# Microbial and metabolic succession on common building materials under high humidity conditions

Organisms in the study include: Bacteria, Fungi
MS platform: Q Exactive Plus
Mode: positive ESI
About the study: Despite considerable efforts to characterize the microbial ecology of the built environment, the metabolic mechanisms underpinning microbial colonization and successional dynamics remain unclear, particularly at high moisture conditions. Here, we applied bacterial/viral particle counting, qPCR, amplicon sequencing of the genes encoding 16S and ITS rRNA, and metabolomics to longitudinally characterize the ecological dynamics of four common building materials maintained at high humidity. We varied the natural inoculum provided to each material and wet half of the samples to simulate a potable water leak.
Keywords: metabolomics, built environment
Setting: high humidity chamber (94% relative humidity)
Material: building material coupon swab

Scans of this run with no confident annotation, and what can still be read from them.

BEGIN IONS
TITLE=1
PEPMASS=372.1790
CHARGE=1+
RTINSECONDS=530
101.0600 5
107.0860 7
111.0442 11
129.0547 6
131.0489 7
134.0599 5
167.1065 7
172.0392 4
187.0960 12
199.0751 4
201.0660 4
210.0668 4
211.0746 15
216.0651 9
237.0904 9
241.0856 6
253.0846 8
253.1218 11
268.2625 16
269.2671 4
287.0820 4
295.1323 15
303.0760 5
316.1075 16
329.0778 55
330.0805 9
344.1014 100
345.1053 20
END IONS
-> Tentative composition C21H26NO5+. Much of the strong signal is not assigned to this ion.

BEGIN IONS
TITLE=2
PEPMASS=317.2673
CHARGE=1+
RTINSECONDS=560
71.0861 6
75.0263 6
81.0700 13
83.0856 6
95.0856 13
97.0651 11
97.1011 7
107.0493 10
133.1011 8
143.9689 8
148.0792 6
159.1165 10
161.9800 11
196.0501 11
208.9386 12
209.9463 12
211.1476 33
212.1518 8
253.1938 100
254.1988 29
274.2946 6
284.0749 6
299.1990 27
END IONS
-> Tentative composition C18H37O4+. A better scan would help confirm this. Much of the strong signal is not assigned to this ion.

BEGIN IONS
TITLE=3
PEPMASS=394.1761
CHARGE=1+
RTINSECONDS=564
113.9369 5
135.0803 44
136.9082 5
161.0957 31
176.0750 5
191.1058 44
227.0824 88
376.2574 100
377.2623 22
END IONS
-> [M+NH4]+ of C21H25ClO4, probably Bisphenol A (3-chloro-2-hydroxypropyl) glycidyl ether, CC(C)(c1ccc(OCC(O)CCl)cc1)c1ccc(OCC2CO2)cc1. Confidence 0.78.
Candidates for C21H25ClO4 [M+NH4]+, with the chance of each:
  0.78 Bisphenol A (3-chloro-2-hydroxypropyl) glycidyl ether, CC(C)(c1ccc(OCC(O)CCl)cc1)c1ccc(OCC2CO2)cc1
  0.03 CC(C)(c1ccc(OCC(Cl)CO)cc1)c1ccc(OCC2CO2)cc1
  0.19 not listed
Fragment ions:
  135.0803 C9H11O+
  161.0957 C11H13O+
  191.1058 C12H15O2+ (piece *C(C)(C)c1ccc(OCC2CO2)cc1)
  227.0824 C12H16ClO2+ (piece *C(C)(C)c1ccc(OCC(O)CCl)cc1)

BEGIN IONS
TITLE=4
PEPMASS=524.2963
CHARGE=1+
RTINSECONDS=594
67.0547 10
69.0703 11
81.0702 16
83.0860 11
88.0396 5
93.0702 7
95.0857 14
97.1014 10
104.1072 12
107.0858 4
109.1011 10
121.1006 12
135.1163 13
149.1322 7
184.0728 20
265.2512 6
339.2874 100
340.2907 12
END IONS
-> Probably LPS 18:1, C24H46NO9P, as [M+H]+. Confidence 0.89.
Fragment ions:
  67.0547 C5H7+
  69.0703 C5H9+
  81.0702 C6H9+
  83.0860 C6H11+
  88.0396 C3H6NO2+
  93.0702 C7H9+
  95.0857 C7H11+
  97.1014 C7H13+
  104.1072 C5H14NO+
  109.1011 C8H13+
  121.1006 C9H13+
  135.1163 C10H15+
  149.1322 C11H17+
  184.0728 C5H15NO4P+
  265.2512 C18H33O+
  339.2874 C21H39O3+

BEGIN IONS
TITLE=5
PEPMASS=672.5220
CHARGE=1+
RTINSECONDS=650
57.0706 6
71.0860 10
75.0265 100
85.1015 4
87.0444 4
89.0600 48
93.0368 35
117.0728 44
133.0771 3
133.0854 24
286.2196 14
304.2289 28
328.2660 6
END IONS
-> Ion formula C34H74NO11+; adduct and structure open. A better scan would help confirm this. Much of the strong signal is not assigned to this ion.

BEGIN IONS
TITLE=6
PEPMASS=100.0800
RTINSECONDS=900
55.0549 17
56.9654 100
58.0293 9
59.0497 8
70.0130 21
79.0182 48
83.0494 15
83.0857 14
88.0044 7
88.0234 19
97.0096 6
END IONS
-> Unknown.
